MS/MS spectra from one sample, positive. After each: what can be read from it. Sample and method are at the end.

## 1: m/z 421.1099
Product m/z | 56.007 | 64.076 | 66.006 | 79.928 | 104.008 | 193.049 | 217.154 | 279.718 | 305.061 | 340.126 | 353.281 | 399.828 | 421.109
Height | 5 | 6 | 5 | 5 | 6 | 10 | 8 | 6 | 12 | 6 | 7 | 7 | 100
Composition C18H22NaO10+; not identified further. Another ion of the same compound would help confirm this. RT 12.7 min.

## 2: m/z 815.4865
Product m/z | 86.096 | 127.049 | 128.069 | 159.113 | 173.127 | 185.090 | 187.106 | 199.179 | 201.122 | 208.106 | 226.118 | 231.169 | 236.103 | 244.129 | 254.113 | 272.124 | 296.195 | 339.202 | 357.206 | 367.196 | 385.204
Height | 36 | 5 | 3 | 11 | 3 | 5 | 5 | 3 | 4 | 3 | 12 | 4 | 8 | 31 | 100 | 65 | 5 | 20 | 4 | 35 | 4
By mass alone: 159.113 C7H15N2O2+, 86.096 C5H12N+. Often a marker: 86.096 (leucine or isoleucine immonium); isomers are possible. RT 12.6 min.

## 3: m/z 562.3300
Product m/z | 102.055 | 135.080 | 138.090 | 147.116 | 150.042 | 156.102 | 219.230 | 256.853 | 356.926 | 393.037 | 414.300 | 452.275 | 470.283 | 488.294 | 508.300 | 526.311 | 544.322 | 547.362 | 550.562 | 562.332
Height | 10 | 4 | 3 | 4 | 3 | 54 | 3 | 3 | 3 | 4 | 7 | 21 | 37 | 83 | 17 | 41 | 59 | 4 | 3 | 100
By mass alone: 156.102 C8H14NO2+, 102.055 C4H8NO2+. RT 11.6 min.

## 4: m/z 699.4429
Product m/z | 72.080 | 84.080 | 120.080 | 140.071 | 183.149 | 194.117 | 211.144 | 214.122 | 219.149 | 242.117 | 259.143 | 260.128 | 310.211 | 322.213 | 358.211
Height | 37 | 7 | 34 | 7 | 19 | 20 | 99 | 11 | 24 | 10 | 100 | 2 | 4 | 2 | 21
By mass alone: 140.071 C7H10NO2+, 120.080 C8H10N+, 84.080 C5H10N+, 72.080 C4H10N+. Often a marker: 120.080 (phenylalanine immonium); isomers are possible. RT 11.7 min.

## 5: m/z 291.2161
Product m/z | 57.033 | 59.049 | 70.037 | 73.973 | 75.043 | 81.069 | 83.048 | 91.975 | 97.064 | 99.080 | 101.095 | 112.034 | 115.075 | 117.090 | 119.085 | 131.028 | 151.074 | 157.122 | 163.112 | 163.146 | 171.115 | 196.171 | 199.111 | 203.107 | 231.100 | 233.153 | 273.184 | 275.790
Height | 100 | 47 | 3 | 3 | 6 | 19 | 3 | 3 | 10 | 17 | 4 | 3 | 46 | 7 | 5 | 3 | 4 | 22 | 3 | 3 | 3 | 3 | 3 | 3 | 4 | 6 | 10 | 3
Tentatively C=CCOCC(C)OCC(C)OCC(C)OCC(C)O or a related isomer (C15H30O5, [M+H]+). Estimated probability 0.51. RT 11.7 min.
Annotated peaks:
157.122 C9H17O2+ (loss of C6H14O3)
119.085 C9H11+ (loss of C6H20O5)
117.090 C6H13O2+ (loss of C9H18O3)
115.075 C6H11O2+ (loss of C9H20O3)
99.080 C6H11O+ (loss of C9H20O4)
97.064 C6H9O+ (loss of C9H22O4)
81.069 C6H9+
75.043 C3H7O2+
59.049 C3H7O+
57.033 C3H5O+
Chance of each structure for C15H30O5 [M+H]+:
C=CCOCC(C)OCC(C)OCC(C)OCC(C)O 0.40
2-[2-[2-(2-prop-2-enoxypropoxy)propoxy]propoxy]propan-1-ol, C=CCOC(C)COC(C)COC(C)COC(C)CO 0.18
something else 0.42

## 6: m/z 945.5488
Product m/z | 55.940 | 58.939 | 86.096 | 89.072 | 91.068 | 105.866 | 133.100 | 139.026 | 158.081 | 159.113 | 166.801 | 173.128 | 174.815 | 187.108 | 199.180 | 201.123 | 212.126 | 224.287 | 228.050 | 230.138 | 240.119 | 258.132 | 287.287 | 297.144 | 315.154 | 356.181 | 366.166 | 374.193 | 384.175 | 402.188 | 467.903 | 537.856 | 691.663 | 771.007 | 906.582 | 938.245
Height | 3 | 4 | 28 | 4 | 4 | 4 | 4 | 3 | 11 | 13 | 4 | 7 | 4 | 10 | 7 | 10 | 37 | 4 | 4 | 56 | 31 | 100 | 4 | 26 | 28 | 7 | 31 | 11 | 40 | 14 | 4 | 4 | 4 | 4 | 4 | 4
By mass alone: 173.128 C8H17N2O2+, 158.081 C7H12NO3+, 86.096 C5H12N+. Often a marker: 86.096 (leucine or isoleucine immonium); isomers are possible. RT 12.6 min.

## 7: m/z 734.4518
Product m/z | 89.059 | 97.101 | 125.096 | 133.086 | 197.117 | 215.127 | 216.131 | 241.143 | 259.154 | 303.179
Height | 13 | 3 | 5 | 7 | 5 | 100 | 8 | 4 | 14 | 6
Likely formula C33H64O16 ([M+NH4]+, ion C33H68NO16+). Estimated probability 0.86. RT 11.6 min.
Annotated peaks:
303.179 C15H27O6+
259.154 C13H23O5+
241.143 C13H21O4+
215.127 C11H19O4+
197.117 C11H17O3+
133.086 C6H13O3+
125.096 C8H13O+
89.059 C4H9O2+

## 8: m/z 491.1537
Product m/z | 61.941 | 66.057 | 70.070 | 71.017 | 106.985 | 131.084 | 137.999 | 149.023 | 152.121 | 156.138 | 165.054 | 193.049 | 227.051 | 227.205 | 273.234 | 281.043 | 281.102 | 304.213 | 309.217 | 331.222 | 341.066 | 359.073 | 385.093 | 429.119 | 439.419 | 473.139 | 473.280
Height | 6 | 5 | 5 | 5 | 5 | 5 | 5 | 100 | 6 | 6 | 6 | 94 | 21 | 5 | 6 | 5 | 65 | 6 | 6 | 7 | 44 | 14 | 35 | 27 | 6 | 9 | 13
Tentatively O=C(OCCO)c1ccc(C(=O)OCCOC(=O)c2ccc(C(=O)OCCOCCO)cc2)cc1 or a related isomer (C24H26O11, [M+H]+). Estimated probability 0.52. RT 11.9 min.
Annotated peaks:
341.066 C18H13O7+ (loss of C6H14O4)
281.102 C14H17O6+
281.043 C16H9O5+
193.049 C10H9O4+
165.054 C9H9O3+
149.023 C8H5O3+
Chance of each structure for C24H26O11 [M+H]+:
O=C(OCCO)c1ccc(C(=O)OCCOC(=O)c2ccc(C(=O)OCCOCCO)cc2)cc1 0.24
something else 0.76

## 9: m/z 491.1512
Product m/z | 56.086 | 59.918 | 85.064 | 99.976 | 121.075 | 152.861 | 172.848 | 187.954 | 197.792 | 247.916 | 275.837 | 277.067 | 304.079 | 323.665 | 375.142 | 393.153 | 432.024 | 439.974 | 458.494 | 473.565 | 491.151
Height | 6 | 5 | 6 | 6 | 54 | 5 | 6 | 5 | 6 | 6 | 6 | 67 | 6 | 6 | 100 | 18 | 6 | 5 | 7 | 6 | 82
Likely formula C22H28O11 ([M+Na]+, ion C22H28NaO11+). A better scan would help confirm this. Estimated probability 0.78. RT 12.4 min.
Annotated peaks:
491.151 C22H28NaO11+ (precursor)
277.067 C12H14NaO6+
85.064 C5H9O+

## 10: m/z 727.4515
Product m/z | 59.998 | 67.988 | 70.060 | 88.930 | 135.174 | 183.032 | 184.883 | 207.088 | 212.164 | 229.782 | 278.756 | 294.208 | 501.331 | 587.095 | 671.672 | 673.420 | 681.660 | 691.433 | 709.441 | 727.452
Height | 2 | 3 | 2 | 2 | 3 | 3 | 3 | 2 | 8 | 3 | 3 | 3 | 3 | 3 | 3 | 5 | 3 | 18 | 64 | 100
Ion formula probably C41H63N2O9+. Estimated probability 0.87. RT 12.3 min.
Annotated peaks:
727.452 C41H63N2O9+ (precursor)
709.441 C41H61N2O8+ (loss of H2O)
691.433 C41H59N2O7+ (loss of 2 H2O)
673.420 C41H57N2O6+ (loss of 3 H2O)
501.331 C29H45N2O5+
212.164 C12H22NO2+

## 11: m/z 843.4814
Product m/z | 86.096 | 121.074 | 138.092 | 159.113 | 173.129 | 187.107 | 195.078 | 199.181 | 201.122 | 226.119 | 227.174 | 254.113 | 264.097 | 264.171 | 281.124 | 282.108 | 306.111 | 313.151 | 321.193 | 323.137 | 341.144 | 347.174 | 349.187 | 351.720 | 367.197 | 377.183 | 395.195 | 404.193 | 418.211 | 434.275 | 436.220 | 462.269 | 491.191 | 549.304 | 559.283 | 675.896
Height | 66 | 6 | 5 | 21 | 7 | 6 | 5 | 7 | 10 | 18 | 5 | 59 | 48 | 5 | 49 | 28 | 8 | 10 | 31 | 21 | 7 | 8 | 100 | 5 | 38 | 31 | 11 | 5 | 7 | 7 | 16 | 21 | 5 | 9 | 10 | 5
By mass alone: 138.092 C8H12NO+, 86.096 C5H12N+. Often a marker: 86.096 (leucine or isoleucine immonium); isomers are possible. RT 12.5 min.

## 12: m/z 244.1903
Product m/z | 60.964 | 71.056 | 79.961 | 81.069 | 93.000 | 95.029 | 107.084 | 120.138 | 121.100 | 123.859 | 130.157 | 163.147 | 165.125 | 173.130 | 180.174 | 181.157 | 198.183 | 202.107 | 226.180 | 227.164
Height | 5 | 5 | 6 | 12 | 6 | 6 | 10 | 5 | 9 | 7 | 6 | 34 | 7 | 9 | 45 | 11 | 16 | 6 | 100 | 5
[M+H]+ of C13H25NO3; probably N-Undecanoylglycine, CCCCCCCCCCC(=O)NCC(=O)O or a near isomer. A better scan would help confirm this. Estimated probability 0.72. RT 11.8 min.
Annotated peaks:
227.164 C13H23O3+ (loss of NH3)
226.180 C13H24NO2+ (loss of H2O)
180.174 C12H22N+ (loss of CH2O2 + H2O)
163.147 C12H19+ (loss of CH7NO3)
107.084 C8H11+ (loss of C5H15NO3)
81.069 C6H9+ (loss of C7H17NO3)
Chance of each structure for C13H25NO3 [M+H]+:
N-Undecanoylglycine, CCCCCCCCCCC(=O)NCC(=O)O 0.72
something else 0.28

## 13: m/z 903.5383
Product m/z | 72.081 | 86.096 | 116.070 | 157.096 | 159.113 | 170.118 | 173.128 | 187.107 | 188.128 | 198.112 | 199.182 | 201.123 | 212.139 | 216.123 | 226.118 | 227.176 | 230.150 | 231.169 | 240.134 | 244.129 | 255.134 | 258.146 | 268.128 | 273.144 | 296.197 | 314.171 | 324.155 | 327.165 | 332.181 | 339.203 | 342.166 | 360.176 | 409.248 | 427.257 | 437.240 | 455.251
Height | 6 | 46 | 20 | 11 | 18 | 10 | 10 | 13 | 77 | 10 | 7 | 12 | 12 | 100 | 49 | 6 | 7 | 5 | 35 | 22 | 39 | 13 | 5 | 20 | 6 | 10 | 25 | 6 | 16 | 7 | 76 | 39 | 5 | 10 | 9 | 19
By mass alone: 173.128 C8H17N2O2+, 170.118 C9H16NO2+, 159.113 C7H15N2O2+, 116.070 C5H10NO2+, 86.096 C5H12N+, 72.081 C4H10N+. Often a marker: 86.096 (leucine or isoleucine immonium); isomers are possible. RT 12.1 min.

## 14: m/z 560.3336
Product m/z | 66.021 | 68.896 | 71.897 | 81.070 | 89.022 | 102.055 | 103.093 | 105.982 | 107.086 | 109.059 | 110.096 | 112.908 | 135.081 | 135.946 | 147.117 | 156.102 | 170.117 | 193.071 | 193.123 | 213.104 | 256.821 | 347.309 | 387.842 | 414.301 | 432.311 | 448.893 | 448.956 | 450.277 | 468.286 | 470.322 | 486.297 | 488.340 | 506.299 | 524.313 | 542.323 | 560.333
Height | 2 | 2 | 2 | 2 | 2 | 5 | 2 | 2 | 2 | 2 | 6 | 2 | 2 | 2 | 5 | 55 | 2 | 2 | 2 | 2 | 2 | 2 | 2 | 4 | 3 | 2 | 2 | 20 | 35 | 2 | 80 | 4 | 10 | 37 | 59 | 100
Mass differences fit H2O to 542.323, 2 H2O to 524.313. Ranked ion formulas (unconfirmed): C28H51NO8P+ (93% of fragment height); C33H47NNaO5+ (91% of fragment height); C30H46N3O7+ (91% of fragment height). If right, neutral C28H50NO8P, [M+H]+. If C28H51NO8P+: main product ions: 542.323 C28H49NO7P+, 524.313 C28H47NO6P+, 486.297 C25H45NO6P+, 468.286 C25H43NO5P+, 450.277 C25H41NO4P+, 432.311 C26H42NO4+, 414.301 C26H40NO3+, 156.102 C8H14NO2+, 147.117 C11H15+, 110.096 C7H12N+, 102.055 C4H8NO2+. RT 11.6 min.

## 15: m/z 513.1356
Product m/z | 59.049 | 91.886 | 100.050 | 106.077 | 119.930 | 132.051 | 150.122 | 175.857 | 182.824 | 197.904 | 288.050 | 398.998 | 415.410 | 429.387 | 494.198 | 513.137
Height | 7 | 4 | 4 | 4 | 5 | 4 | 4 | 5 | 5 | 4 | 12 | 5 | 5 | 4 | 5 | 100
Ion formula probably C24H26NaO11+. A better scan would help confirm this. RT 11.9 min.

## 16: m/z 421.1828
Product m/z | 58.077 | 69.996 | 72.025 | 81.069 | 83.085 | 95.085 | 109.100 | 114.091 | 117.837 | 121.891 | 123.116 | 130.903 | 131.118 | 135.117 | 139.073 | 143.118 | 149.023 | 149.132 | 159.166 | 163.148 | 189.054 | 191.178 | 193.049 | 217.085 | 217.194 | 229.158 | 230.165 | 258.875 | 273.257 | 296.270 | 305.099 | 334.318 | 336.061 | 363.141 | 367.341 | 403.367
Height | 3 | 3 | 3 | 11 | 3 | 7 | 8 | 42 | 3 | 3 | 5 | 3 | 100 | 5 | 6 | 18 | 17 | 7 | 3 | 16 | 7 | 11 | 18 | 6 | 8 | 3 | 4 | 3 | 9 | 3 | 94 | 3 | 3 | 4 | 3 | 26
By mass alone: 163.148 C12H19+, 149.132 C11H17+, 143.118 C7H15N2O+, 135.117 C10H15+, 131.118 C6H15N2O+, 123.116 C9H15+, 114.091 C6H12NO+, 109.100 C8H13+, 95.085 C7H11+, 81.069 C6H9+. Ranked ion formulas (unconfirmed): C18H25N6O6+ (90% of fragment height). RT 12.4 min.

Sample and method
Source given for the study: environmental samples
Instrument: Q Exactive
Preparation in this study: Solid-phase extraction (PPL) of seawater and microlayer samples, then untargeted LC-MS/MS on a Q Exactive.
Material: sea surface microlayer
Setting: seaspray mesocosm
Extract: solid-phase extraction (PPL)
Title: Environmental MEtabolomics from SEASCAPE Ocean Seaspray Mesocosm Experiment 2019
